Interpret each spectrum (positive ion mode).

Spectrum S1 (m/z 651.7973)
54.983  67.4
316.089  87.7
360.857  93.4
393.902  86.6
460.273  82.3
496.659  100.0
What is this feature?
Reads as inorganic or metal-containing ion. Observed at 599 s. Energy setting: 60.

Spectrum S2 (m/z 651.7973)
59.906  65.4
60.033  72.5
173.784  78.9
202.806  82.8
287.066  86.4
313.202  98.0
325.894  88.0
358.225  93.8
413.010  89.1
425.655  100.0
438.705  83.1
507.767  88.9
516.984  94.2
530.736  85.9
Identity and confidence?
Reads as inorganic or metal-containing ion. Observed at 438 s. Energy setting: 80.

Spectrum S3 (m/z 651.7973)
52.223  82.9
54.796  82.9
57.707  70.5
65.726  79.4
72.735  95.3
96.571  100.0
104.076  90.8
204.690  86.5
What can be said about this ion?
The ion is C24H14Br3ClNO2S+. This scan alone may not settle the call. Much of the strong signal is not assigned to this ion. Observed at 540 s. Energy setting: 40.

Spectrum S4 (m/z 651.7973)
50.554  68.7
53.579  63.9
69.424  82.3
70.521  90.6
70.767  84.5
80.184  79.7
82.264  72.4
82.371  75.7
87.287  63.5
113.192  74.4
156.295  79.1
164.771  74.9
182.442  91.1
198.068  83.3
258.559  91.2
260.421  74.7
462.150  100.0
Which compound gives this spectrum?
The ion is C24H14Br3ClNO2S+. This scan alone may not settle the call. Much of the strong signal is not assigned to this ion. Observed at 496 s. Energy setting: 60.

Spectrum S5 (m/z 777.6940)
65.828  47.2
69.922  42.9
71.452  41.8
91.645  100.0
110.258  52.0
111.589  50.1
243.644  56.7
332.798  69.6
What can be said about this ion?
The ion is C47H94NaO6+. This scan alone may not settle the call. Much of the strong signal is not assigned to this ion. Observed at 524 s. Energy setting: 20.

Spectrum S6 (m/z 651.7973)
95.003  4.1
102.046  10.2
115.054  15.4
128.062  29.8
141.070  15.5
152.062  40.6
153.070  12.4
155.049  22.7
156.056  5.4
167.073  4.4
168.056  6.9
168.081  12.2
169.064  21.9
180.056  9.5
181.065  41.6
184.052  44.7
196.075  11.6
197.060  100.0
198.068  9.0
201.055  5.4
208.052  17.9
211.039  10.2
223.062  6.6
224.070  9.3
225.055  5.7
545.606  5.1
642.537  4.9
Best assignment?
No formula scored well. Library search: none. Observed at 484 s. Energy setting: 80.

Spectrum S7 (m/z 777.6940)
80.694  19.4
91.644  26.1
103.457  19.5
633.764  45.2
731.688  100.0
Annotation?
The ion is C47H94NaO6+. This scan alone may not settle the call. Much of the strong signal is not assigned to this ion. Observed at 554 s. Energy setting: 20.

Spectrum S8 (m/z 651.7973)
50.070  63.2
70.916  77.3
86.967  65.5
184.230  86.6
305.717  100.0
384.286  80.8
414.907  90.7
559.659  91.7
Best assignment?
Reads as inorganic or metal-containing ion. Observed at 247 s. Energy setting: 80.

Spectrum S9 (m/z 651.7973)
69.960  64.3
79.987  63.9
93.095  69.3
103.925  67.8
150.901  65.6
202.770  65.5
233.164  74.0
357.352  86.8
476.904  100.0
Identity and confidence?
Reads as inorganic or metal-containing ion. Observed at 144 s. Energy setting: 60.

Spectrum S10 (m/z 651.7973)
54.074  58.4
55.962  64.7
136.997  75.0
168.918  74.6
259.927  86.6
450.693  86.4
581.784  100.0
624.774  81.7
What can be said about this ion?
Reads as inorganic or metal-containing ion. Observed at 306 s. Energy setting: 40.

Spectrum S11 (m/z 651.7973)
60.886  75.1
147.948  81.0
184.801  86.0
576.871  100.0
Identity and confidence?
Reads as inorganic or metal-containing ion. Observed at 661 s. Energy setting: 20.

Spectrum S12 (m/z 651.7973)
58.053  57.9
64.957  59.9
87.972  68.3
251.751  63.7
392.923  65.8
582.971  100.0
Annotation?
Reads as inorganic or metal-containing ion. Observed at 182 s. Energy setting: 80.

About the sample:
Mass spectrometer: Thermo Q Exactive Orbitrap
Sample metadata: run type: standard; material: 3,5,3',5'-L-tetraiodothyronine (T4); dose: 2nM; chromatography: Reversed phase; Merck Supelco Ascentis Express C18 (150 x 2.1mm,2.7um); standard: 2nM 3,5,3’5’-L-tetraiodothyronine
Dataset: Spectral information for 3,5,3’-L-triiodothyronine (T3) and 3,5,3’5’-L-tetraiodothyronine (T4) from synthetic standards
